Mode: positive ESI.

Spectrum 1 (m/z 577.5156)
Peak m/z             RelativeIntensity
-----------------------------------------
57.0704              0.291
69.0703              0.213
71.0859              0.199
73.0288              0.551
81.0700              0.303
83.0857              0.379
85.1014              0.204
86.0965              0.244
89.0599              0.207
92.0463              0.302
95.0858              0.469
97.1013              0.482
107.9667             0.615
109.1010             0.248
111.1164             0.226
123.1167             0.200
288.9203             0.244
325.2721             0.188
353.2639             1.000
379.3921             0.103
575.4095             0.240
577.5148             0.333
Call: Low-mass fragments fit 123.1167 C9H15+, 111.1164 C8H15+, 109.1010 C8H13+, 97.1013 C7H13+, 95.0858 C7H11+, 89.0599 C4H9O2+, 86.0965 C5H12N+, 85.1014 C6H13+, 83.0857 C6H11+, 81.0700 C6H9+, 73.0288 C3H5O2+, 71.0859 C5H11+, 69.0703 C5H9+, 57.0704 C4H9+. Possible markers: 89.0599 (polyethylene glycol unit), 86.0965 (leucine or isoleucine immonium). No confident formula. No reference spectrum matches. Observed at 862 s.

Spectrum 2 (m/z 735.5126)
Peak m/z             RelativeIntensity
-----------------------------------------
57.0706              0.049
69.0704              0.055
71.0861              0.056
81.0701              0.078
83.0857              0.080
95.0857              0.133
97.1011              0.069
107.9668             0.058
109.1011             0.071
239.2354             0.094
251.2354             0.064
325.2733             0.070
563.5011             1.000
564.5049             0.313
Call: Low-mass fragments fit 109.1011 C8H13+, 97.1011 C7H13+, 95.0857 C7H11+, 83.0857 C6H11+, 81.0701 C6H9+, 71.0861 C5H11+, 69.0704 C5H9+. No confident formula. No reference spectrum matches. Observed at 868 s.

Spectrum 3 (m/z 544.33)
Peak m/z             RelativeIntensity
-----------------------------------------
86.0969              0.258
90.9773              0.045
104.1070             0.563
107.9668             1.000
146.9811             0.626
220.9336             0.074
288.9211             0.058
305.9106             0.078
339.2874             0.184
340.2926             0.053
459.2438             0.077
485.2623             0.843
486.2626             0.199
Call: Low-mass fragments fit 104.1070 C5H14NO+, 86.0969 C5H12N+. Possible markers: 104.1070 (choline), 86.0969 (leucine or isoleucine immonium). No confident formula. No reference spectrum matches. Observed at 868 s.

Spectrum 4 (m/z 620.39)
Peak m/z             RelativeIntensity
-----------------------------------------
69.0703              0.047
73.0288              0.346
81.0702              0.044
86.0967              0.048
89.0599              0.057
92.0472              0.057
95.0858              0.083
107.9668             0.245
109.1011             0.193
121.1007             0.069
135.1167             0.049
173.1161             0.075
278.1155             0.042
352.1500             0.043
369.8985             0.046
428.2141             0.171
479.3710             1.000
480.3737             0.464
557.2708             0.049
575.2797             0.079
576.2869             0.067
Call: Low-mass fragments fit 109.1011 C8H13+, 95.0858 C7H11+, 89.0599 C4H9O2+, 73.0288 C3H5O2+. No confident formula. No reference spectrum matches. Observed at 869 s.

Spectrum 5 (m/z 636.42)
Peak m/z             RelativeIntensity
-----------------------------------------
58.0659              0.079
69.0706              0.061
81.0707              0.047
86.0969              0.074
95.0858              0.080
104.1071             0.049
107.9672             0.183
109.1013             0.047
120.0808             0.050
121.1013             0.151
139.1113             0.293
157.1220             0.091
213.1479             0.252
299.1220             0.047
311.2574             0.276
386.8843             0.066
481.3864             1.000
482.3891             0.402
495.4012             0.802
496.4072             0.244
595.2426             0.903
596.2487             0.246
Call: Low-mass fragments fit 121.1013 C9H13+, 120.0808 C8H10N+, 95.0858 C7H11+, 86.0969 C5H12N+, 69.0706 C5H9+, 58.0659 C3H8N+. No confident formula. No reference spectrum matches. Observed at 871 s.

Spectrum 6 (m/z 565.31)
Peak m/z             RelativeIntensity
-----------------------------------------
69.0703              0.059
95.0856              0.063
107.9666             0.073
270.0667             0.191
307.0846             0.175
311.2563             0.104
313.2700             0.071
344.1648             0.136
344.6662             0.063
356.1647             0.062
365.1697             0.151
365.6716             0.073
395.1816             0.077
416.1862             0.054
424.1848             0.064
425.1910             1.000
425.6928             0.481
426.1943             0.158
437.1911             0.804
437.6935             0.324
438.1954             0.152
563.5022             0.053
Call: Low-mass fragments fit 95.0856 C7H11+, 69.0703 C5H9+. No confident formula. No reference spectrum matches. Observed at 874 s.

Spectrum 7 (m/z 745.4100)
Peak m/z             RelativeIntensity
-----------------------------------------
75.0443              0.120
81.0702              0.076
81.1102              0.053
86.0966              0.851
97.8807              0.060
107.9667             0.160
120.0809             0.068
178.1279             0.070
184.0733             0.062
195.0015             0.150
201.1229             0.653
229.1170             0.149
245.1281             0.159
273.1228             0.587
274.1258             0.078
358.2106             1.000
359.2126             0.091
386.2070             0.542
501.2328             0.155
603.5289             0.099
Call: Low-mass fragments fit 120.0809 C8H10N+, 86.0966 C5H12N+, 81.0702 C6H9+, 75.0443 C3H7O2+. No confident formula. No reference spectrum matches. Observed at 874 s.

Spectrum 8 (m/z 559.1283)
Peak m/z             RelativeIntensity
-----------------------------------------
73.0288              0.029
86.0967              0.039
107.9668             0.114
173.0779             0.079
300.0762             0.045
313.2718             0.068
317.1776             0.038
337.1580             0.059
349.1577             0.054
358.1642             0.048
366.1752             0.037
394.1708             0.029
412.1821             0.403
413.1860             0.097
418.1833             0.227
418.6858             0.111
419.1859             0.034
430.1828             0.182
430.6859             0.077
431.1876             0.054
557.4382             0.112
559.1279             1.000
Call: Low-mass fragments fit 86.0967 C5H12N+, 73.0288 C3H5O2+. No confident formula. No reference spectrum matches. Observed at 876 s.

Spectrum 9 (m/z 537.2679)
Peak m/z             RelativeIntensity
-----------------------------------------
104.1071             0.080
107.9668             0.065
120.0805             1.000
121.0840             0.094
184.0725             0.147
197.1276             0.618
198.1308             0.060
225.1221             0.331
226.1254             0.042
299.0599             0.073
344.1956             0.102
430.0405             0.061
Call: Low-mass fragments fit 120.0805 C8H10N+, 104.1071 C5H14NO+. Possible markers: 120.0805 (phenylalanine immonium). No confident formula. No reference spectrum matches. Observed at 877 s.

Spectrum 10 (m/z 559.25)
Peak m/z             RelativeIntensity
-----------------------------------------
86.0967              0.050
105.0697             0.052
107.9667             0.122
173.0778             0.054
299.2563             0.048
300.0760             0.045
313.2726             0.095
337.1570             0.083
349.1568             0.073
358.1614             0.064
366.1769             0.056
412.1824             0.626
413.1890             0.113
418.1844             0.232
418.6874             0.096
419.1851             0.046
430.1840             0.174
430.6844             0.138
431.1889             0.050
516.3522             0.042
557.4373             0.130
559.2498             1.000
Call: Low-mass fragments fit 105.0697 C8H9+, 86.0967 C5H12N+. No confident formula. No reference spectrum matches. Observed at 877 s.

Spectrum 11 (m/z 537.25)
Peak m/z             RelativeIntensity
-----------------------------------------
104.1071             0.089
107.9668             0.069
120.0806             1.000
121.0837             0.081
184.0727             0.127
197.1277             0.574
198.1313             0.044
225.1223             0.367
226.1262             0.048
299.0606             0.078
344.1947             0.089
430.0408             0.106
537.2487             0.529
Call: Low-mass fragments fit 120.0806 C8H10N+, 104.1071 C5H14NO+. Possible markers: 120.0806 (phenylalanine immonium). No confident formula. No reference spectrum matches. Observed at 878 s.

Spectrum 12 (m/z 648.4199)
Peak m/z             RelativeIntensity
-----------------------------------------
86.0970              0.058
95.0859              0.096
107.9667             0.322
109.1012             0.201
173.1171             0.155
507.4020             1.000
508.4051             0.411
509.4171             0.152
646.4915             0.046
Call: Low-mass fragments fit 109.1012 C8H13+, 95.0859 C7H11+, 86.0970 C5H12N+. No confident formula. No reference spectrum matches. Observed at 878 s.

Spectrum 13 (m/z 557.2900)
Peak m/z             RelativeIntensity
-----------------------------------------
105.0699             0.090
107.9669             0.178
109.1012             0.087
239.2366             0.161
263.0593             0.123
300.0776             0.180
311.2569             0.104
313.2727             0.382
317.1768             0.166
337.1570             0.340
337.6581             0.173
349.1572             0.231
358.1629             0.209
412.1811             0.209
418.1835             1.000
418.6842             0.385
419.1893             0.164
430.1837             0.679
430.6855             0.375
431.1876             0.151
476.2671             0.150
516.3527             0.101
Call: Low-mass fragments fit 109.1012 C8H13+, 105.0699 C8H9+. No confident formula. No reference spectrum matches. Observed at 879 s.

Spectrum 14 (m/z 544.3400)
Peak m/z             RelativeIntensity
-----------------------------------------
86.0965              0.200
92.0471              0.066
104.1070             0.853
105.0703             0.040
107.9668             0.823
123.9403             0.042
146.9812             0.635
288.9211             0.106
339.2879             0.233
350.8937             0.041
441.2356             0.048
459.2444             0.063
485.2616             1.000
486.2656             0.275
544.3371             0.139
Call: Low-mass fragments fit 104.1070 C5H14NO+, 86.0965 C5H12N+. Possible markers: 104.1070 (choline), 86.0965 (leucine or isoleucine immonium). No confident formula. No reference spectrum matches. Observed at 881 s.

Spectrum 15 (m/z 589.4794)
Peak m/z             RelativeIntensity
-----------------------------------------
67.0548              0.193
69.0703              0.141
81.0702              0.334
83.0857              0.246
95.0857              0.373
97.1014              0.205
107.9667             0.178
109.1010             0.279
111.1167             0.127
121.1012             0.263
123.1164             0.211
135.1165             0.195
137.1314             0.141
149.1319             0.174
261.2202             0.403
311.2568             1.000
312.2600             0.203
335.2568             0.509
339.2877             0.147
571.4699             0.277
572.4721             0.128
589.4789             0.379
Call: Low-mass fragments fit 135.1165 C10H15+, 123.1164 C9H15+, 121.1012 C9H13+, 111.1167 C8H15+, 109.1010 C8H13+, 97.1014 C7H13+, 95.0857 C7H11+, 83.0857 C6H11+, 81.0702 C6H9+, 69.0703 C5H9+, 67.0548 C5H7+. No confident formula. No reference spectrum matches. Observed at 882 s.

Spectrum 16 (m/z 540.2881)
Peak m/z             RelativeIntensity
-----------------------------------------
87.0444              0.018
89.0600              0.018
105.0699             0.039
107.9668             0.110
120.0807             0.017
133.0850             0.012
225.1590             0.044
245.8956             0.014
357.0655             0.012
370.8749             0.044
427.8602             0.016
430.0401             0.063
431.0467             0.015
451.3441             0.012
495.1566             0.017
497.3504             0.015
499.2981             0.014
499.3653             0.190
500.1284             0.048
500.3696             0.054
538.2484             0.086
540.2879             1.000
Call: Low-mass fragments fit 120.0807 C8H10N+, 105.0699 C8H9+, 89.0600 C4H9O2+, 87.0444 C4H7O2+. No confident formula. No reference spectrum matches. Observed at 883 s.

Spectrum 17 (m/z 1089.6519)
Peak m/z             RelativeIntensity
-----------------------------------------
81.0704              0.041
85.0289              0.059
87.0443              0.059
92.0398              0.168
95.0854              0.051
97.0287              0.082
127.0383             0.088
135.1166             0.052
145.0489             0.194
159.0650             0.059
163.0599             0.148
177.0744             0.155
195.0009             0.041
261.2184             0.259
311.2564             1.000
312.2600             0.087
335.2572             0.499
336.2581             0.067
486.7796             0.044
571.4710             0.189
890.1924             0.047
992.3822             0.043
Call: Low-mass fragments fit 135.1166 C10H15+, 97.0287 C5H5O2+, 95.0854 C7H11+, 87.0443 C4H7O2+, 85.0289 C4H5O2+. No confident formula. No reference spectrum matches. Observed at 884 s.

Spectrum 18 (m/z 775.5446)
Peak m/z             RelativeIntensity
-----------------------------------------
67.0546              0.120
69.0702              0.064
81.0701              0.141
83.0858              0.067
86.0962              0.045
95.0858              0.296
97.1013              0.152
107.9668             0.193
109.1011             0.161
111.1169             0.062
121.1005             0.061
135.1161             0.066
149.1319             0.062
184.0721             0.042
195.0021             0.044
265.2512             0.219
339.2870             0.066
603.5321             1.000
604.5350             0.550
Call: Low-mass fragments fit 111.1169 C8H15+, 109.1011 C8H13+, 97.1013 C7H13+, 95.0858 C7H11+, 83.0858 C6H11+, 81.0701 C6H9+, 69.0702 C5H9+, 67.0546 C5H7+. No confident formula. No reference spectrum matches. Observed at 884 s.

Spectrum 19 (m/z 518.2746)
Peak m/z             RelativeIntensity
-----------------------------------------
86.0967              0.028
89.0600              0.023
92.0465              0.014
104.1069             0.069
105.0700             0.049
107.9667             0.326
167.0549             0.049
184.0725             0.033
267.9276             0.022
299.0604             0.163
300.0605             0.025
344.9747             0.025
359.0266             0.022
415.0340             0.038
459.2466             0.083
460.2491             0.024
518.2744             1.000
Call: Low-mass fragments fit 105.0700 C8H9+, 104.1069 C5H14NO+, 89.0600 C4H9O2+, 86.0967 C5H12N+. Possible markers: 104.1069 (choline). No confident formula. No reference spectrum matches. Observed at 886 s.

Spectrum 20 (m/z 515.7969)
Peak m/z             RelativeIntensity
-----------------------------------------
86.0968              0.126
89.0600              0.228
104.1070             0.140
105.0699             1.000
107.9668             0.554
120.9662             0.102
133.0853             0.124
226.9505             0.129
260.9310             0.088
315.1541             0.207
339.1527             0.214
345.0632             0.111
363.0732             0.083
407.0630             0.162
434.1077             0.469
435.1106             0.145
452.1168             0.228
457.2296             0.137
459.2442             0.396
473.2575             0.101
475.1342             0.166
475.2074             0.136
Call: Low-mass fragments fit 105.0699 C8H9+, 104.1070 C5H14NO+, 89.0600 C4H9O2+, 86.0968 C5H12N+. Possible markers: 89.0600 (polyethylene glycol unit). No confident formula. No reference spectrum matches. Observed at 887 s.

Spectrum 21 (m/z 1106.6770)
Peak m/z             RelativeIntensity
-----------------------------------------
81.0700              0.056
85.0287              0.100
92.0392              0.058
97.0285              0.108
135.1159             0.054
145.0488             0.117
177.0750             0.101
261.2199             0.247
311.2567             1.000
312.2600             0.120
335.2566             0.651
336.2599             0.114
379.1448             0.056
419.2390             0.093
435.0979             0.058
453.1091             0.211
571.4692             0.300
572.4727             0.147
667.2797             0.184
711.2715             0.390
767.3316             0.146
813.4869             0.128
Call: Low-mass fragments fit 85.0287 C4H5O2+, 81.0700 C6H9+. No confident formula. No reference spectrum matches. Observed at 890 s.

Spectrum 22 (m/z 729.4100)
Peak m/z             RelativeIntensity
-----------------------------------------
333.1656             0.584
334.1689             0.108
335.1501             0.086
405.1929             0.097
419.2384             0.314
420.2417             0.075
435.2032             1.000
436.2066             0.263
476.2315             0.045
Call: No confident formula. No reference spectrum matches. Observed at 893 s.

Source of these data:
Species: Nostoc punctiforme
Instrument: Q Exactive
Preparation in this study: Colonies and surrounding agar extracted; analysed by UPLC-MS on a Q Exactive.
Extract: agar surrounding colonies
Genotype: pks2 knockout
Strain: ATCC 29133 (PCC 73102)
Dataset: Nostoc punctiforme ATCC 29133
